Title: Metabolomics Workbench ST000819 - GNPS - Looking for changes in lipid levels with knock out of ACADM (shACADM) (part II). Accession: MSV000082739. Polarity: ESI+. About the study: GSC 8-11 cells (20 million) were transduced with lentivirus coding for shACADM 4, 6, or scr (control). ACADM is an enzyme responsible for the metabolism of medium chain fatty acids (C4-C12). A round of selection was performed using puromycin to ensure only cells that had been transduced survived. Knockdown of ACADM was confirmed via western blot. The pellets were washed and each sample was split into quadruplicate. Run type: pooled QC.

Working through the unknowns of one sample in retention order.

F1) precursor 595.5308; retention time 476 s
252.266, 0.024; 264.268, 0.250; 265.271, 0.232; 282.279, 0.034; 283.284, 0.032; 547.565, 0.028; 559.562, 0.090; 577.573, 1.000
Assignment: Best ion formula, uncertain: C37H71O5+. Much of the strong signal is not assigned to this ion.

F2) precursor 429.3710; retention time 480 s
149.096, 0.027 "C10H13O+"; 163.115, 0.066; 165.090, 0.258 "C10H13O2+"; 175.106, 0.026; 191.105, 0.035 "C12H15O2+"; 205.123, 0.052 "C13H17O2+"; 233.152, 0.044 "C15H21O2+ (loss of C14H28)"; 383.327, 0.098 "C27H43O+ (loss of C2H6O)"
401.341, 0.037 "C27H45O2+ (loss of C2H4)"; 429.374, 1.000 "precursor"
Assignment: The ion is C29H49O2+. A better scan would help confirm this. Confidence 0.94.

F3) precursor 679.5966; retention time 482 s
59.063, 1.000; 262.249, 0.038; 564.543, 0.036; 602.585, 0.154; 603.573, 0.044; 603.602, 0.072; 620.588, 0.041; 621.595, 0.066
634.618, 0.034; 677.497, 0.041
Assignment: The ion is C41H79N2O5+. Another ion of the same compound would help confirm this.

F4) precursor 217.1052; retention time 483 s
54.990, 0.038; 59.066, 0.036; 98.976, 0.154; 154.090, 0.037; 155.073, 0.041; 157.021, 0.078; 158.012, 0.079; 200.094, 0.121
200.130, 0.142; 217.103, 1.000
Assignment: No formula scored well. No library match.

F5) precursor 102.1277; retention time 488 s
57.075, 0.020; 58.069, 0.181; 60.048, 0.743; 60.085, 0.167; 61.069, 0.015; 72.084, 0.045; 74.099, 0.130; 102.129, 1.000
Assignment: Best ion formula, uncertain: C6H16N+.

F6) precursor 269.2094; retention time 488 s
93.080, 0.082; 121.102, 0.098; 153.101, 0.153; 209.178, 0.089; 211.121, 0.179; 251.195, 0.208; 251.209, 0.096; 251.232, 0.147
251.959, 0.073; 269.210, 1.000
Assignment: Best ion formula, uncertain: C16H29O3+. A better scan would help confirm this.

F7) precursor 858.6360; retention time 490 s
376.388, 0.007; 385.273, 0.190; 474.370, 0.142; 508.284, 0.012 "C27H43NO6P+"; 717.618, 0.073 "C49H81O3+ (loss of C2H8NO4P)"; 798.564, 0.021; 800.645, 0.005; 822.550, 0.007
840.634, 0.005; 858.635, 1.000 "precursor"
Assignment: A weak lead: PE O-46:8, C51H88NO7P, [M+H]+. Confidence 0.70.

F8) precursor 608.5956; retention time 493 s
236.235, 0.111; 238.254, 0.032; 250.254, 0.243 "C17H32N+"; 264.262, 0.052; 268.265, 0.028; 282.272, 0.024; 572.559, 0.021; 572.577, 0.079 "C39H74NO+ (loss of 2 H2O)"
590.583, 1.000 "C39H76NO2+ (loss of H2O)"; 608.593, 0.296 "precursor"
Assignment: A weak lead: Cer 39:1;O2, C39H77NO3, [M+H]+. Confidence 0.61.

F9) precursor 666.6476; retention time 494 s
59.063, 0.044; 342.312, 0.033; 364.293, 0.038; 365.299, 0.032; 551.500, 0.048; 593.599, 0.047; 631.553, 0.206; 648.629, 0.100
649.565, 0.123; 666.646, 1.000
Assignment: Reads as inorganic or metal-containing ion. A better scan would help confirm this. Confidence 0.74.

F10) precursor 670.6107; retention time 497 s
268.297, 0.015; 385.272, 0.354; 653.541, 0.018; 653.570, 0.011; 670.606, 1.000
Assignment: The ion is C42H81NNaO3+. Another ion of the same compound would help confirm this.

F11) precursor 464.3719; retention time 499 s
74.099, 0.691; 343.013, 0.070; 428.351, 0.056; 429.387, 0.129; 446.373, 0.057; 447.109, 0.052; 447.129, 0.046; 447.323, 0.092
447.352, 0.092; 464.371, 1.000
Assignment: Best ion formula, uncertain: C28H50NO4+. A better scan would help confirm this.

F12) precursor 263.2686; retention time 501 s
82.999, 0.037; 86.098, 0.121; 101.010, 0.054; 104.993, 0.036; 132.138, 1.000 "C7H18NO+ (loss of C7H17NO)"; 143.058, 0.065; 203.076, 0.067; 203.113, 0.052
245.220, 0.036; 263.269, 0.400 "precursor"
Assignment: Best ion formula, uncertain: C14H35N2O2+. Another ion of the same compound would help confirm this. Confidence 0.84.

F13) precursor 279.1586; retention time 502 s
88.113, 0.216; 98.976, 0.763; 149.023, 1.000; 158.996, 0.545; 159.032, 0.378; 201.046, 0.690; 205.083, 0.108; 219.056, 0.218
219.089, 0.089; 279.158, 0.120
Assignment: Reads as calcium adduct ion (CaC10H27N2O4+). Confidence 0.73.

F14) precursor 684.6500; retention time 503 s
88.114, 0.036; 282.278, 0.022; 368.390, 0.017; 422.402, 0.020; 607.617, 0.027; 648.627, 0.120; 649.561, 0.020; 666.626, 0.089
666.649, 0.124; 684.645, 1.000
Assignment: Best ion formula, uncertain: C42H86NO5+.

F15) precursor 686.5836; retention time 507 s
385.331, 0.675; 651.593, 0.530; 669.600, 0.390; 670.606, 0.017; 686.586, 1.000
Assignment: The ion is C42H81KNO3+. Another ion of the same compound would help confirm this.

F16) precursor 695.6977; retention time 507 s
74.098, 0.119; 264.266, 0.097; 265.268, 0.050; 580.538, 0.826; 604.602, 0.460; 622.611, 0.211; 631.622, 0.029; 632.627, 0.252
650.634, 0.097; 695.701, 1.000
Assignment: Reads as inorganic or metal-containing ion. Confidence 0.80.

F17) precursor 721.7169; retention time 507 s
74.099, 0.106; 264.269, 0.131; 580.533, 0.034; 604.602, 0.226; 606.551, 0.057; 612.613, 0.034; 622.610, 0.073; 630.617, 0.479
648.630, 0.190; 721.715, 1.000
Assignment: Tentative formulas, best first: C46H93N2O3+, score 0.17. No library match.

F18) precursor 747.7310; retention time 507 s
184.073, 0.026; 264.268, 0.157 "C18H34N+"; 430.333, 0.035; 431.340, 0.051; 459.291, 0.022; 606.550, 0.049; 612.606, 0.091; 630.617, 1.000 "C42H80NO2+ (loss of C6H15NO)"
648.628, 0.362 "C42H82NO3+ (loss of C6H13N)"; 747.731, 0.330 "precursor"
Assignment: A weak lead: Cer 48:3;O2, C48H91NO3, [M+NH4]+. Confidence 0.63.

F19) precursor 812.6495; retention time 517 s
311.257, 0.020 "C19H35O3+"; 339.288, 0.170 "C21H39O3+"; 393.334, 0.032 "C25H45O3+"; 420.326, 0.019; 421.364, 0.016 "C27H49O3+"; 462.298, 0.015 "C23H45NO6P+"; 474.368, 0.136 "C26H53NO4P+"; 671.633, 0.112 "C45H83O3+ (loss of C2H8NO4P)"
794.644, 0.017 "C47H89NO6P+ (loss of H2O)"; 812.648, 1.000 "precursor"
Assignment: A weak lead: PE O-42:3, C47H90NO7P, [M+H]+. Confidence 0.56.

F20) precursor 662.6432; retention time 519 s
250.253, 0.023; 264.267, 0.210 "C18H34N+"; 278.283, 0.081 "C19H36N+"; 282.279, 0.035; 547.476, 0.028; 614.617, 0.030; 626.625, 0.110 "C43H80NO+ (loss of 2 H2O)"; 644.632, 1.000 "C43H82NO2+ (loss of H2O)"
662.641, 0.507 "precursor"
Assignment: A weak lead: Cer 43:2;O2, C43H83NO3, [M+H]+. Confidence 0.58.

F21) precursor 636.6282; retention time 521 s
250.252, 0.147 "C17H32N+"; 252.269, 0.022; 264.268, 0.144 "C18H34N+"; 268.265, 0.028; 282.279, 0.021; 588.603, 0.026; 600.610, 0.082 "C41H78NO+ (loss of 2 H2O)"; 618.618, 1.000 "C41H80NO2+ (loss of H2O)"
636.631, 0.306 "precursor"
Assignment: A weak lead: Cer 41:1;O2, C41H81NO3, [M+H]+. Confidence 0.55.

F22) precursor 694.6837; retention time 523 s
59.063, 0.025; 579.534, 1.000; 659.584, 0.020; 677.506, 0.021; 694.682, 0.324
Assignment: Reads as inorganic or metal-containing ion. Confidence 0.80.

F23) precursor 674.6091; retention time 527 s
268.300, 0.062 "C18H38N+"; 313.261, 0.021; 389.304, 1.000 "C25H41O3+"; 391.320, 0.022; 417.330, 0.027; 545.315, 0.023; 633.346, 0.040; 639.561, 0.024
657.581, 0.513 "C43H77O4+ (loss of NH3)"
Assignment: Likely formula C43H76O4 ([M+NH4]+, ion C43H80NO4+). Class: Glycerolipids. Confidence 0.97.

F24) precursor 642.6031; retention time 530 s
341.305, 0.186 "C21H41O3+"; 607.565, 1.000 "C39H75O4+ (loss of H2O + NH3)"; 625.575, 0.028; 642.601, 0.159 "precursor"
Assignment: Best ion formula, uncertain: C39H80NO5+.

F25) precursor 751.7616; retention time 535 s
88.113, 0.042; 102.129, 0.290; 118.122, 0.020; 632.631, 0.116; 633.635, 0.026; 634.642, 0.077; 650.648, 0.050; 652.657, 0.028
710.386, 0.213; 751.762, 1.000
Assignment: Low-mass fragments fit 118.122 C6H16NO+, 102.129 C6H16N+. No formula scored well. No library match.

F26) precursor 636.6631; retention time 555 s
268.300, 0.180 "C18H38N+"; 286.311, 0.033 "C18H40NO+"; 368.389, 0.074 "C24H50NO+"; 618.655, 0.261 "C42H84NO+ (loss of H2O)"; 636.666, 1.000 "precursor"
Assignment: Tentatively N-[(2S,3R)-3-hydroxyoctadecan-2-yl]tetracosanamide, CCCCCCCCCCCCCCCCCCCCCCCC(=O)NC(C)C(O)CCCCCCCCCCCCCCC or a related isomer (C42H85NO2, [M+H]+). Confidence 0.53.
Structure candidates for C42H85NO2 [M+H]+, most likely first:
  N-[(2S,3R)-3-hydroxyoctadecan-2-yl]tetracosanamide, CCCCCCCCCCCCCCCCCCCCCCCC(=O)NC(C)C(O)CCCCCCCCCCCCCCC, p=0.53
  N-(1-hydroxyoctadecan-2-yl)tetracosanamide, CCCCCCCCCCCCCCCCCCCCCCCC(=O)NC(CO)CCCCCCCCCCCCCCCC, p=0.05
  something else, p=0.42

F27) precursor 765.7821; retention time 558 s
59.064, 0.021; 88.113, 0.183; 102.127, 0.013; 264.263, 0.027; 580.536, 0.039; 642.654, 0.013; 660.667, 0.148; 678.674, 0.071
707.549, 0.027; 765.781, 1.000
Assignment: Low-mass fragments fit 102.127 C6H16N+, 88.113 C5H14N+. No formula scored well. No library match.

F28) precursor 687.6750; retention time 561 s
303.305, 0.020 "C22H39+"; 321.315, 0.047 "C22H41O+"; 338.342, 0.295 "C22H44NO+"; 350.342, 0.159 "C23H44NO+"; 658.651, 0.006; 670.651, 0.009; 687.676, 1.000 "precursor"
Assignment: Best ion formula, uncertain: C45H87N2O2+. Confidence 0.42.

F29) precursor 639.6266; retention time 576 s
257.236, 0.040; 285.237, 0.164; 313.274, 0.363 "C19H37O3+"; 524.468, 0.087; 604.553, 0.041; 604.648, 0.031; 621.616, 1.000 "C41H81O3+ (loss of H2O)"; 622.318, 0.176
622.615, 0.031; 639.623, 0.763 "precursor"
Assignment: Best ion formula, uncertain: C41H83O4+. Another ion of the same compound would help confirm this. Confidence 0.72.

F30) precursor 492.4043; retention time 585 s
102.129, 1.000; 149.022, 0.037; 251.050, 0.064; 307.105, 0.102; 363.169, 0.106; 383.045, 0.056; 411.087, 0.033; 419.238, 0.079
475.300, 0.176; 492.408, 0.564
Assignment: Low-mass fragments fit 102.129 C6H16N+. Tentative formulas, best first: C30H54NO4+, score 0.22. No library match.

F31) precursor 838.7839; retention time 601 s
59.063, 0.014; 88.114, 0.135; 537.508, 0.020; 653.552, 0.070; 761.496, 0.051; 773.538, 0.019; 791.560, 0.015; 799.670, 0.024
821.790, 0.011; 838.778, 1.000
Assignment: The ion is C52H104NO6+. A better scan would help confirm this.

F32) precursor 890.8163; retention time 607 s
59.064, 0.010; 88.113, 0.128; 579.536, 0.009 "C37H71O4+"; 890.810, 1.000 "precursor"
Assignment: Best ion formula, uncertain: C56H108NO6+. Confidence 0.90.

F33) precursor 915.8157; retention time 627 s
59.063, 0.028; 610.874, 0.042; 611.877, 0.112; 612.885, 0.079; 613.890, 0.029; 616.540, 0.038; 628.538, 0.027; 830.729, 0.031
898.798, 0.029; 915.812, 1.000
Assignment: Best ion formula, uncertain: C57H107N2O6+. Another ion of the same compound would help confirm this.

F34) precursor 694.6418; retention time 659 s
369.351, 1.000 "C27H45+"; 579.533, 0.701
Assignment: Best ion formula, uncertain: C47H84NO2+. Class: Steroids and steroid derivatives. Confidence 0.78.
